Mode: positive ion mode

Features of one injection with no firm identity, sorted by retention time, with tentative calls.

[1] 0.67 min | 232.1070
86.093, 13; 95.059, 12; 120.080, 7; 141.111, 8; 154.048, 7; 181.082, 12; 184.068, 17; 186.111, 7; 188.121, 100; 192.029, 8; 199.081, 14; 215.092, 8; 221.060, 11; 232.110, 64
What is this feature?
No confident formula. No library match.

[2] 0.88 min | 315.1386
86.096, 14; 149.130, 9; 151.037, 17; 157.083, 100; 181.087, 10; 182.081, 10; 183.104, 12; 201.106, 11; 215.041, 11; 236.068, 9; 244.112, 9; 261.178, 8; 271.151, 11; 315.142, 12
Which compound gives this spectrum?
Small ions: 86.096 C5H12N+. No confident formula. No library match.

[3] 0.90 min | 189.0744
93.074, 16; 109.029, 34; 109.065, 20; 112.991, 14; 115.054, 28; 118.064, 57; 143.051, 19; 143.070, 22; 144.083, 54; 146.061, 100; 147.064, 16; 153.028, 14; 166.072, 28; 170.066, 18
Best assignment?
Small ions: 143.070 C7H11O3+, 115.054 C9H7+, 109.065 C7H9O+. No confident formula. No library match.

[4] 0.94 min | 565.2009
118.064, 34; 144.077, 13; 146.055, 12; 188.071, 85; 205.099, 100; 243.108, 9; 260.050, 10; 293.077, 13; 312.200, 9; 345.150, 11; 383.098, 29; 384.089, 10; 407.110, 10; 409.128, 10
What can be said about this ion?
Small ions: 144.077 C5H10N3O2+. No confident formula. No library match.

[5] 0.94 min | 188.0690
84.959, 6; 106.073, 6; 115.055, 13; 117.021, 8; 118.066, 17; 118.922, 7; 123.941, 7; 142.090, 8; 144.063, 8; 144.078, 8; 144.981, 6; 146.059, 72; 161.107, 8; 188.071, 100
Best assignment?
Neutral losses: C2H2O to 146.059. No confident formula. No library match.

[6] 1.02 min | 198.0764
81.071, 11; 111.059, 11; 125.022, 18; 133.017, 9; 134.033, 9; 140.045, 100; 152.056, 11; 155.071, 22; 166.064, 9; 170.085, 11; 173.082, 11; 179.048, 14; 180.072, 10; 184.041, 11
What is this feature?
Tentative composition C9H12NO4+.

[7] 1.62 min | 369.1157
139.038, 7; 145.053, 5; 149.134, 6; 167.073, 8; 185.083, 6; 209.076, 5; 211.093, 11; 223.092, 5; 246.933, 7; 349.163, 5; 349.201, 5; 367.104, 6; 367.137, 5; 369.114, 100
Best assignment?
Tentative composition C15H22NaO9+. This scan alone may not settle the call.

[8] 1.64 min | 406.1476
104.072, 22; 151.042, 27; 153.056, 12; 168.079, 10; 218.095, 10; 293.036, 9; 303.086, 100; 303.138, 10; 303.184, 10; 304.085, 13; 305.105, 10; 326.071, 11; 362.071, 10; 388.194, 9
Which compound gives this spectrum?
Likely formula C20H23NO8 ([M+H]+, ion C20H24NO8+). This scan alone may not settle the call. (p = 0.74).
Chance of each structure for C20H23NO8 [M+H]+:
0.14 O=C(O)CCCNCc1c(O)cc(O)c2c1OC(c1ccc(O)c(O)c1)C(O)C2 (in silico)
0.86 not listed
Fragment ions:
303.086 = C16H15O6+
305.105 = C19H15NO3+•

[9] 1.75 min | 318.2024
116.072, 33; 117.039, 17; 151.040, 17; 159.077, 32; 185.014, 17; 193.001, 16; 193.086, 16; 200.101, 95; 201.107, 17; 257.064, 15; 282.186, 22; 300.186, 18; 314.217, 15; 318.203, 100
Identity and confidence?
Small ions: 159.077 C6H11N2O3+. No confident formula. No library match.

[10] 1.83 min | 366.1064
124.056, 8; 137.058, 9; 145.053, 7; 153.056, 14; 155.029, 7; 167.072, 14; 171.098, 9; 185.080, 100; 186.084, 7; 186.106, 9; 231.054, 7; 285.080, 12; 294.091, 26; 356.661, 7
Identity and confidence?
No confident formula. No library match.

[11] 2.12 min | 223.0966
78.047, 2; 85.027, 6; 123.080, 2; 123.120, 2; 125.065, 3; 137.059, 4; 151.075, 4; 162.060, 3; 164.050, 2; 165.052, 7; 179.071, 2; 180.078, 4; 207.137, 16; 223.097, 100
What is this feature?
Tentative composition C12H15O4+.

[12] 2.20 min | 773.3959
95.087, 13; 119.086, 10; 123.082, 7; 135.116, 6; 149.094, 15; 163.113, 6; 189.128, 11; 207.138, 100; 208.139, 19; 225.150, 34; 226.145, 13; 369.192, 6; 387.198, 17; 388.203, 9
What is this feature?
Tentative composition C38H61O16+. This scan alone may not settle the call. (p = 0.81).
Fragment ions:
119.086 = C9H11+
135.116 = C10H15+
189.128 = C13H17O+
207.138 = C13H19O2+

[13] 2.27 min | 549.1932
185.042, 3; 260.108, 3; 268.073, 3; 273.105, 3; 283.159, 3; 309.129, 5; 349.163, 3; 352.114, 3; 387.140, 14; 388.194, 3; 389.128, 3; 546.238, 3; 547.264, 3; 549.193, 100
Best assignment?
Neutral losses: C6H10O5 to 387.140. No confident formula. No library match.

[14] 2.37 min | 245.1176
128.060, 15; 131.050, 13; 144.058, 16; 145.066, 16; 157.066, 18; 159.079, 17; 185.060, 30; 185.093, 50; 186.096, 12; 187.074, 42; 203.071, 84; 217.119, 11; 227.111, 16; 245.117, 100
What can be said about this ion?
Ion formula C15H17O3+; adduct and structure open.

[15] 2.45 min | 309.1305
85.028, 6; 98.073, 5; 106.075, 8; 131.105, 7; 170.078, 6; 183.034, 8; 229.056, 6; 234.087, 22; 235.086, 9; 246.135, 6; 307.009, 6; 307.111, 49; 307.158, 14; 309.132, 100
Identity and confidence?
Tentative composition C14H22NaO6+. This scan alone may not settle the call.

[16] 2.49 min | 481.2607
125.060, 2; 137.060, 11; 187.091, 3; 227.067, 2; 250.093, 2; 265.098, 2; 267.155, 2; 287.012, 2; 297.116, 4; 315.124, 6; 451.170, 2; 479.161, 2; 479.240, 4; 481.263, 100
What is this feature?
Ion formula C20H42NaO11+; adduct and structure open. Another ion of the same compound would help confirm this.

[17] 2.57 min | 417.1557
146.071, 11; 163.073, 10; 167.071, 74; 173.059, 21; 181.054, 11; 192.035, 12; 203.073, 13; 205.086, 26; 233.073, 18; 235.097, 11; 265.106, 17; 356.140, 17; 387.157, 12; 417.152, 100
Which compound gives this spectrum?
Small ions: 167.071 C9H11O3+, 146.071 C8H8N3+. No confident formula. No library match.

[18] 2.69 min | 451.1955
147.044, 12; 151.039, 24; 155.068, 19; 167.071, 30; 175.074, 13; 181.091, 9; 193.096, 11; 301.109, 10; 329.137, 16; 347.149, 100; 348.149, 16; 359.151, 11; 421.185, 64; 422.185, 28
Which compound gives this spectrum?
Neutral losses: CH2O to 421.185. Small ions: 167.071 C9H11O3+. No confident formula. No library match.

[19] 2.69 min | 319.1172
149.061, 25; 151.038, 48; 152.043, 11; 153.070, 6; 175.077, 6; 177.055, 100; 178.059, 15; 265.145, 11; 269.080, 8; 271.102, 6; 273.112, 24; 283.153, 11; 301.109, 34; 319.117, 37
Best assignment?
Likely formula C17H18O6 ([M+H]+, ion C17H19O6+). (p = 0.80).
Fragment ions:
149.061 = C9H9O2+
153.070 = C12H9+
177.055 = C10H9O3+
269.080 = C16H13O4+ (loss of CH6O2)
273.112 = C16H17O4+ (loss of CH2O2)
319.117 = C17H19O6+ precursor

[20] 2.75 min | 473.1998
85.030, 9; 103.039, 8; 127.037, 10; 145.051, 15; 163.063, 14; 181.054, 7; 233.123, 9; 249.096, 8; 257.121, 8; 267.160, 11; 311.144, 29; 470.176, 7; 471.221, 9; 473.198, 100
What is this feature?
Small ions: 145.051 C7H5N4+, 103.039 C4H7O3+. No confident formula. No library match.

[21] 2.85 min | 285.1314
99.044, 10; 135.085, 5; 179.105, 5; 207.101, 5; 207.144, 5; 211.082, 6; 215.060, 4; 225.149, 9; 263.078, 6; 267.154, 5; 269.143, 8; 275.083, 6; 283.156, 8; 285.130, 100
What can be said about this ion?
Ion formula C12H22NaO6+; adduct and structure open. Another ion of the same compound would help confirm this.

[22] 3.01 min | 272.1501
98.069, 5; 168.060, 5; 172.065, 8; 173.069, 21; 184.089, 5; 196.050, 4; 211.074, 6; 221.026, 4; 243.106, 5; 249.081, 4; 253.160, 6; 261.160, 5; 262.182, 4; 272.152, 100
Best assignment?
Tentative composition C14H18N5O+. This scan alone may not settle the call.

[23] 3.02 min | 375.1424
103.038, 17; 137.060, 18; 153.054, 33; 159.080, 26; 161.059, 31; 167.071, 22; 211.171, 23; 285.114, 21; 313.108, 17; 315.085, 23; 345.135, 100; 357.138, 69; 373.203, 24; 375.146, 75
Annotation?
Small ions: 167.071 C9H11O3+, 137.060 C8H9O2+, 103.038 C4H7O3+. No confident formula. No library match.

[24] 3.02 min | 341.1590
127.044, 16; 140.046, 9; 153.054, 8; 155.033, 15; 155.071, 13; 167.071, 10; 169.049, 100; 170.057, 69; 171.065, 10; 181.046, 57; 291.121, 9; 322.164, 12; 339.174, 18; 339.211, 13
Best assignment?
Tentative composition C17H25O7+. (p = 0.59).
Fragment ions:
153.054 = C8H9O3+
155.033 = C7H7O4+
169.049 = C8H9O4+
170.057 = C8H10O4+•
171.065 = C8H11O4+

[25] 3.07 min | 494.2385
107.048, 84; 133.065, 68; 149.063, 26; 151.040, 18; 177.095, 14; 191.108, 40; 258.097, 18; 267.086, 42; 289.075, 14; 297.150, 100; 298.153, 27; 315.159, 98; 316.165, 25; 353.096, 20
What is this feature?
[M+NH4]+ of C25H32O9; a weak lead is O=C(CCc1ccc(O)cc1)CC(CCc1ccc(O)cc1)OC1OC(CO)C(O)C(O)C1O or something close to it. This scan alone may not settle the call. (p = 0.54).
Chance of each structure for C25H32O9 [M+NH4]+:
0.39 O=C(CCc1ccc(O)cc1)CC(CCc1ccc(O)cc1)OC1OC(CO)C(O)C(O)C1O
0.06 O=C(CCc1ccc(O)cc1)CC(CCc1ccc(O)cc1)OCC1OC(O)C(O)C(O)C1O
0.03 O=C(CCc1ccc(O)cc1)CC(CCc1ccc(O)cc1)C1(O)OC(CO)C(O)C(O)C1O
0.52 not listed
Fragment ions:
107.048 = C7H7O+
133.065 = C9H9O+
151.040 = C8H7O3+
258.097 = C11H16NO6+
267.086 = C13H15O6+
297.150 = C19H21O3+
315.159 = C19H23O4+

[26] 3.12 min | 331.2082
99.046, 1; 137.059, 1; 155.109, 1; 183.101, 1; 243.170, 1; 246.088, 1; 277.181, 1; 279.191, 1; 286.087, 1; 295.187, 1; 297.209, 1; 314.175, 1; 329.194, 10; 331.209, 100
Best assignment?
No confident formula. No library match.

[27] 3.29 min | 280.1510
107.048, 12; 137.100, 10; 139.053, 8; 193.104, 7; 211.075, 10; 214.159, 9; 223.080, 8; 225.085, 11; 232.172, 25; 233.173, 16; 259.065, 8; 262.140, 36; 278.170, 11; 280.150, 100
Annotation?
Tentative composition C13H23NNaO4+. This scan alone may not settle the call.

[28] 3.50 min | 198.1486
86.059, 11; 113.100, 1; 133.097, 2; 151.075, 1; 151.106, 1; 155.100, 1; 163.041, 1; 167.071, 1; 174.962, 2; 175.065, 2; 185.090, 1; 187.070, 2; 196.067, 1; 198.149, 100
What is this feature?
Tentative composition C11H20NO2+.

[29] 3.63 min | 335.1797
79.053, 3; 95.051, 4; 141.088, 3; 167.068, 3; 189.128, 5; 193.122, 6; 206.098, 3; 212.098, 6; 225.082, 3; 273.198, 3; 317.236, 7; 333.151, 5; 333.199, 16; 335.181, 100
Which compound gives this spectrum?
No confident formula. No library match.
